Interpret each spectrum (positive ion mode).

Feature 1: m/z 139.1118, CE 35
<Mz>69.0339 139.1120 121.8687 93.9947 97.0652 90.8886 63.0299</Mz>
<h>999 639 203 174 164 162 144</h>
Tentatively Isophorone, CC1=CC(=O)CC(C)(C)C1 (C9H14O, [M+H]+). Confidence 0.61. Elutes at 11.7 min.
Peak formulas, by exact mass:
- 69.0339 C4H5O+ (C5H10 lost)
- 97.0652 C6H9O+ (C3H6 lost)
- 139.1120 C9H15O+ (precursor)
Possible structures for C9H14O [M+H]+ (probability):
- Isophorone, CC1=CC(=O)CC(C)(C)C1 61%
- Nona-2,5-dien-4-one, CC=CC(=O)C=CCCC 3%
- something else 36%

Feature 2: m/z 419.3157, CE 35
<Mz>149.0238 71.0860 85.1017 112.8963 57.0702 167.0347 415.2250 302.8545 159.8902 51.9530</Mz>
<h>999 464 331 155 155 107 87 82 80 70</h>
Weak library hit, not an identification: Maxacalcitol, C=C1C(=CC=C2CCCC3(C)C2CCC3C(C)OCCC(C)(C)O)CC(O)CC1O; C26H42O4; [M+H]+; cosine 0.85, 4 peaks. Ranked ion formulas (unconfirmed): C26H43O4+ (score 0.82, explains 66%). If C26H43O4+: fragments: 167.0347 C8H7O4+, 149.0238 C8H5O3+, 85.1017 C6H13+, 71.0860 C5H11+, 57.0702 C4H9+. Elutes at 11.7 min.

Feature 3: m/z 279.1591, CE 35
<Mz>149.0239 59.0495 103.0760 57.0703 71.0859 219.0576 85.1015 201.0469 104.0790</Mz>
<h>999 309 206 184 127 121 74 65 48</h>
Ion C16H23O4+, likely [M+H]+ of C16H22O4; structure open. Confidence 0.80. Elutes at 11.7 min.
Peak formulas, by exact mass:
- 57.0703 C4H9+
- 59.0495 C3H7O+
- 71.0859 C5H11+
- 85.1015 C6H13+
- 103.0760 C5H11O2+
- 149.0239 C8H5O3+
Possible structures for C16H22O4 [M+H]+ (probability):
- Octyl hydrogen phthalate, CCCCCCCCOC(=O)c1ccccc1C(=O)O 17%
- Diisobutyl phthalate, CC(C)COC(=O)c1ccccc1C(=O)OCC(C)C 8%
- Dibutyl phthalate, CCCCOC(=O)c1ccccc1C(=O)OCCCC 6%
- something else 69%

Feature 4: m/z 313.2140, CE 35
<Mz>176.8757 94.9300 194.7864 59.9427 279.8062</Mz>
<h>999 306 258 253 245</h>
Composition C16H34KO3+; not identified further. Another ion of the same compound would help confirm this. Much of the strong signal is not assigned to this ion. Elutes at 11.7 min.

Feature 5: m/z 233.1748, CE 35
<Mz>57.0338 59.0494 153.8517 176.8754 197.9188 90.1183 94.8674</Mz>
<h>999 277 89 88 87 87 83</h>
Best ion formula, uncertain: C12H25O4+. Confidence 0.88. Elutes at 11.7 min.
Peak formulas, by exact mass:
- 57.0338 C3H5O+
- 59.0494 C3H7O+
Possible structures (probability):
- CC(O)COC(C)COCC(C)OCC(C)O as [M+H-H2O]+ 4%
- Tetrapropylene glycol, CC(O)COC(C)COC(C)COC(C)CO as [M+H-H2O]+ 4%
- CC=COCC(C)OCC(C)OCC(C)O as [M+H]+ 3%
- something else 89%

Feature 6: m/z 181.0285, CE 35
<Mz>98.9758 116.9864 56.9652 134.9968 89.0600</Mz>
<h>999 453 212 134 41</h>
Likely inorganic or metal-containing ion. Confidence 0.80. Elutes at 11.7 min.

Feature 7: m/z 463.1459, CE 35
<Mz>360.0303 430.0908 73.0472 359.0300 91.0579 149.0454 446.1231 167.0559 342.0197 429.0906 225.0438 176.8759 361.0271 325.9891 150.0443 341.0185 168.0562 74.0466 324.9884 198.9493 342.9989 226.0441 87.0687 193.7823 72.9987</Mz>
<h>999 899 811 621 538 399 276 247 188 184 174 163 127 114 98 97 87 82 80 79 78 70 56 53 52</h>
Likely siloxane background ion. Confidence 0.95. Elutes at 11.7 min.

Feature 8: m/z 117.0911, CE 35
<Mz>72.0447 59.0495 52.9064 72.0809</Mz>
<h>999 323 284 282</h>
Ion C6H13O2+, likely [M+H]+ of C6H12O2; structure open. Much of the strong signal is not assigned to this ion. Elutes at 11.7 min.

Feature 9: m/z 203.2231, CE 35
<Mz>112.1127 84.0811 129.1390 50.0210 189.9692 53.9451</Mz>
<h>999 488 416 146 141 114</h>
Tentatively Spermine, NCCCNCCCCNCCCN (C10H26N4, [M+H]+). Much of the strong signal is not assigned to this ion. Elutes at 11.7 min.

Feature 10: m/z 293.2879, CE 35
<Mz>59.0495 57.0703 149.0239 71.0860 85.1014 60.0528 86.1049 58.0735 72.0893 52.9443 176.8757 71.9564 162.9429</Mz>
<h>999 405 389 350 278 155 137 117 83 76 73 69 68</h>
Ion C16H38NO3+, likely [M+NH4]+ of C16H34O3; structure open. What was isolated is the M+1 isotope of that ion. Confidence 0.89. Elutes at 11.7 min.

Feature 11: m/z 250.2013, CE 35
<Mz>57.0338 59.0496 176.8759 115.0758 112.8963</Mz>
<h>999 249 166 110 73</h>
Best ion formula, uncertain: C12H28NO4+. Confidence 0.67. Elutes at 11.7 min.
Peak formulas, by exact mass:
- 57.0338 C3H5O+
- 59.0496 C3H7O+
- 115.0758 C6H11O2+
Possible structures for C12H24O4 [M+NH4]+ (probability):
- C=CCOCC(C)OCC(C)OCC(C)O 31%
- 2-[2-(2-prop-2-enoxypropoxy)propoxy]propan-1-ol, C=CCOC(C)COC(C)COC(C)CO 5%
- something else 64%

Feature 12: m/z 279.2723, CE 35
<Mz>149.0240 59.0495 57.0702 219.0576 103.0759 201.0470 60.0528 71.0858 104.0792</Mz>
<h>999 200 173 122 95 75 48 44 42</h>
Composition C15H36NO3+; not identified further. What was isolated is the M+1 isotope of that ion. The spectrum may be mixed. Elutes at 11.7 min.

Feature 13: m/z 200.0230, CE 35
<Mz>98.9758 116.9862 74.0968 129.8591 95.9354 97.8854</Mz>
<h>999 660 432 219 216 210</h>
Likely inorganic or metal-containing ion. This scan alone may not settle the call. Confidence 0.78. Elutes at 11.7 min.

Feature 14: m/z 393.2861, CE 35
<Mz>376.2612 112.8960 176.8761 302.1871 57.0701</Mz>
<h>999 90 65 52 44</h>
Best ion formula, uncertain: C21H37N4O3+. This scan alone may not settle the call. Confidence 0.87. Elutes at 11.7 min.
Peak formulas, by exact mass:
- 57.0701 C4H9+
- 376.2612 C21H34N3O3+ (NH3 lost)

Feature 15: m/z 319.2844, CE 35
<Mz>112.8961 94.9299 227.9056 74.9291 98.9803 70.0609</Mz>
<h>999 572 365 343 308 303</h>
Best ion formula, uncertain: C18H39O4+. Another ion of the same compound would help confirm this. Much of the strong signal is not assigned to this ion. Elutes at 11.7 min.

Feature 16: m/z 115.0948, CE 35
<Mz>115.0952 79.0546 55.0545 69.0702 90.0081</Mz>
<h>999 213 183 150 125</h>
Composition C6H12NO+; not identified further. What was isolated is the M+1 isotope of that ion. Confidence 0.98. The spectrum may be mixed. Elutes at 11.7 min.

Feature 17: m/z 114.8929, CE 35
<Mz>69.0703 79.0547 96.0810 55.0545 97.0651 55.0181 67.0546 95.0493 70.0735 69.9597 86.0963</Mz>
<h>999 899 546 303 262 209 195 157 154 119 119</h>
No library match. Formula: undetermined. The spectrum may be mixed. Elutes at 11.7 min.

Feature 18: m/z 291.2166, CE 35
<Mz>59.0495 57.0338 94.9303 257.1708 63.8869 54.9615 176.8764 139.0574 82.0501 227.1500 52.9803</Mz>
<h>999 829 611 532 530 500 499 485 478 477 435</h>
Best ion formula, uncertain: C15H31O5+. Much of the strong signal is not assigned to this ion. Elutes at 11.7 min.

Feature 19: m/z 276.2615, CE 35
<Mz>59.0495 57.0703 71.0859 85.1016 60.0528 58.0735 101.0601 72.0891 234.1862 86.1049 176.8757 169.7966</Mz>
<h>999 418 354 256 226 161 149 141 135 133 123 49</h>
Ion C16H35O3+, likely [M+H]+ of C16H34O3; structure open. What was isolated is the M+1 isotope of that ion. Confidence 0.92. Elutes at 11.7 min.

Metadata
Species: Vibrio cholerae
Acquired on: Thermo Fusion Orbitrap
Sample metadata: method: hilic pos; strain: N16961 background; material: bacterial cells; factor: mutanat; sample source: Bacterial origin
Dataset: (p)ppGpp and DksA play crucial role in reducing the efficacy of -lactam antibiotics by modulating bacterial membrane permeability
